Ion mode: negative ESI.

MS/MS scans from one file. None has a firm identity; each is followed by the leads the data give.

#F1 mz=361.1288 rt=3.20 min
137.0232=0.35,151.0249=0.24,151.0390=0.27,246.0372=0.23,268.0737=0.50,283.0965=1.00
Composition C19H21O7-; not identified further.

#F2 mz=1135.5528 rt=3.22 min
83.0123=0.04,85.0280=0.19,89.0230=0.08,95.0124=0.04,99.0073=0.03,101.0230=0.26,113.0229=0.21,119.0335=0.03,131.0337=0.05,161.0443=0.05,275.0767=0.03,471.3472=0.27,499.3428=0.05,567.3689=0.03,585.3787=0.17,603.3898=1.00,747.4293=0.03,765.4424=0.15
Composition C54H87O25-; not identified further. Some main peaks are unassigned, so the spectrum may be mixed.

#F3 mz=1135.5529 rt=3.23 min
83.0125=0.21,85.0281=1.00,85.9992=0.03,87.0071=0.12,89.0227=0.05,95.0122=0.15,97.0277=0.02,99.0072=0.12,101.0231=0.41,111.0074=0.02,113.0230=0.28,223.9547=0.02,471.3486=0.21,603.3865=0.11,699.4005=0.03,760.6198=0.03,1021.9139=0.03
Likely formula C53H86O23 ([M+HCOO]-, ion C54H87O25-).

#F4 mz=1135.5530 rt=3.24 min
85.0276=0.06,85.0475=0.03,89.0229=0.07,101.0230=0.16,113.0230=0.13,119.0336=0.05,161.0443=0.08,221.0647=0.03,275.0771=0.09 [C11H15O8-],471.3474=0.17 [C30H47O4-],499.3420=0.07 [C31H47O5-],585.3795=0.09,603.3898=0.66,721.4541=0.03,747.4306=0.12 [C41H63O12-],765.4426=1.00 [C41H65O13-],807.4592=0.02,927.4957=0.67 [C47H75O18-]
[M+HCOO]- of C53H86O23; a weak lead is CC1(C)CCC2(C(=O)OC3OC(CO)C(O)C(O)C3O)CCC3(C)C(=CCC4C5(C)CCC(OC6OCC(O)C(OC7OC(CO)C(O)C(O)C7O)C6OC6OC(CO)C(O)C(O)C6O)C(C)(CO)C5CCC43C)C2C1 or something close to it. Class: Prenol lipids. Confidence 0.52.

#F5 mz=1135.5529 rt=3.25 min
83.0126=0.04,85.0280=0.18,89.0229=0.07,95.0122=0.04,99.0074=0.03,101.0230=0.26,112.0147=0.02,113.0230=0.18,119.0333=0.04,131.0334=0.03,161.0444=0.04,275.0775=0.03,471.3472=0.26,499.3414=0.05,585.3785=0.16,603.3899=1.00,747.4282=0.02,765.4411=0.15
Composition C54H87O25-; not identified further. Some main peaks are unassigned, so the spectrum may be mixed.

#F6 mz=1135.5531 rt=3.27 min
85.0279=0.05,85.0479=0.04,89.0227=0.06,101.0229=0.16,113.0231=0.13,119.0334=0.04,161.0439=0.07,275.0770=0.08 [C11H15O8-],471.3480=0.15 [C30H47O4-],499.3408=0.06,585.3795=0.10,603.3894=0.57,721.4537=0.02,747.4342=0.13 [C41H63O12-],765.4418=1.00 [C41H65O13-],927.2836=0.02,927.4958=0.67 [C47H75O18-]
[M+HCOO]- of C53H86O23; a weak lead is CC1(C)CCC2(C(=O)OC3OC(CO)C(O)C(O)C3O)CCC3(C)C(=CCC4C5(C)CCC(OC6OCC(O)C(OC7OC(CO)C(O)C(O)C7O)C6OC6OC(CO)C(O)C(O)C6O)C(C)(CO)C5CCC43C)C2C1 or something close to it. Confidence 0.52.

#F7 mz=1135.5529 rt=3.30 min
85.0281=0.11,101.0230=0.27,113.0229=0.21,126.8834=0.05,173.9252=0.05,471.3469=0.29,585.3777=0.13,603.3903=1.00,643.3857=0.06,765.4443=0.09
Composition C54H87O25-; not identified further. Some main peaks are unassigned, so the spectrum may be mixed.

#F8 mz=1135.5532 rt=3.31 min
89.9519=0.09,107.9269=0.08,113.0229=0.14,120.8666=0.08,471.3513=0.08,603.3870=0.69,765.4411=1.00 [C41H65O13-],927.4978=0.78 [C47H75O18-]
[M+HCOO]- of C53H86O23; a weak lead is CC1(C)CCC2(C(=O)OC3OC(CO)C(O)C(O)C3O)CCC3(C)C(=CCC4C5(C)CCC(OC6OCC(O)C(OC7OC(CO)C(O)C(O)C7O)C6OC6OC(CO)C(O)C(O)C6O)C(C)(CO)C5CCC43C)C2C1 or something close to it. Class: Prenol lipids. Confidence 0.52.

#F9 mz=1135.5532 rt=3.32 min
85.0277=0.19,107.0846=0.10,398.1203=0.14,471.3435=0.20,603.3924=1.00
Best ion formula, uncertain: C54H87O25-. Some main peaks are unassigned, so the spectrum may be mixed.

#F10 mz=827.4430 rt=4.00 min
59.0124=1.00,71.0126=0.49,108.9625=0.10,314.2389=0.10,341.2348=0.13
Composition C42H67O16-; not identified further. A better scan would help confirm this.

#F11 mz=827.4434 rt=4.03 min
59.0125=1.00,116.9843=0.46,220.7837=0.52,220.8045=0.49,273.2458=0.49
Composition C42H67O16-; not identified further. A better scan would help confirm this.

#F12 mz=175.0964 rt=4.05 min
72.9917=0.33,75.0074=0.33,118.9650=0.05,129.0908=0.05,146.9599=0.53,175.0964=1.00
Likely inorganic or metal-containing ion. A better scan would help confirm this. Confidence 0.78.

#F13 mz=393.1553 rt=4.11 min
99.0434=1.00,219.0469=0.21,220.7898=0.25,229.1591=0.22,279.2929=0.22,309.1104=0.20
Best ion formula, uncertain: C20H25O8-. A better scan would help confirm this. Some main peaks are unassigned, so the spectrum may be mixed.

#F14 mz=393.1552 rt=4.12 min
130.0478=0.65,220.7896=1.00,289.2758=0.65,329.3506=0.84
Best ion formula, uncertain: C20H25O8-. A better scan would help confirm this. Some main peaks are unassigned, so the spectrum may be mixed.

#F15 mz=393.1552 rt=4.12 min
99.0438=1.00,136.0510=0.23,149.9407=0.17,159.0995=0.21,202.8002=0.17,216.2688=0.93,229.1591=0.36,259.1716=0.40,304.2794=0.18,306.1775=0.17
Best ion formula, uncertain: C20H25O8-. Some main peaks are unassigned, so the spectrum may be mixed.

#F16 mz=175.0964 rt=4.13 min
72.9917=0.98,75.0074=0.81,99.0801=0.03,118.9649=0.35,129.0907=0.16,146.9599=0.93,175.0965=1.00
Likely inorganic or metal-containing ion. A better scan would help confirm this. Confidence 0.78.

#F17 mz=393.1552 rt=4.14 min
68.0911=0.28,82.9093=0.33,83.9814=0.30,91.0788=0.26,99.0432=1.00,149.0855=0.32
Best ion formula, uncertain: C20H25O8-. Some main peaks are unassigned, so the spectrum may be mixed.

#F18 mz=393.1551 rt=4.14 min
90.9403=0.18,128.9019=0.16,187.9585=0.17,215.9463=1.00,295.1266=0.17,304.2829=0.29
Best ion formula, uncertain: C20H25O8-. A better scan would help confirm this. Some main peaks are unassigned, so the spectrum may be mixed.

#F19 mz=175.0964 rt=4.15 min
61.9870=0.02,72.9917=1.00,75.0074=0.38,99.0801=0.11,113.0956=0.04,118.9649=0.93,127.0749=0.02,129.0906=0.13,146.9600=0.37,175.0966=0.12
Likely inorganic or metal-containing ion. A better scan would help confirm this. Confidence 0.78.

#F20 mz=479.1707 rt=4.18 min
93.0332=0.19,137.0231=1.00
Likely formula C27H28O8 ([M-H]-, ion C27H27O8-).

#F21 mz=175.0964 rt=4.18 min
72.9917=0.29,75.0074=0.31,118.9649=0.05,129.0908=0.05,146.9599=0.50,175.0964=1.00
Likely inorganic or metal-containing ion. A better scan would help confirm this. Confidence 0.78.

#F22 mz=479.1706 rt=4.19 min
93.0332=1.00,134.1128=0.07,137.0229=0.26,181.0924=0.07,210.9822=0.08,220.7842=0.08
Likely formula C27H28O8 ([M-H]-, ion C27H27O8-).

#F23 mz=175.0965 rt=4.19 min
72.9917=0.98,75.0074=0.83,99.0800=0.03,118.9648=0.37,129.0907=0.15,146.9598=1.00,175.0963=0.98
Likely inorganic or metal-containing ion. A better scan would help confirm this. Confidence 0.78.

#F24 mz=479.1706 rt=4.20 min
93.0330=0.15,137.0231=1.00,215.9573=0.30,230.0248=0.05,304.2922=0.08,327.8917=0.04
Best ion formula, uncertain: C27H27O8-.

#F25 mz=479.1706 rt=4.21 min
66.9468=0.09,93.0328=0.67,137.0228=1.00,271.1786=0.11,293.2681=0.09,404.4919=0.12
Composition C27H27O8-; not identified further. A better scan would help confirm this. Some main peaks are unassigned, so the spectrum may be mixed.
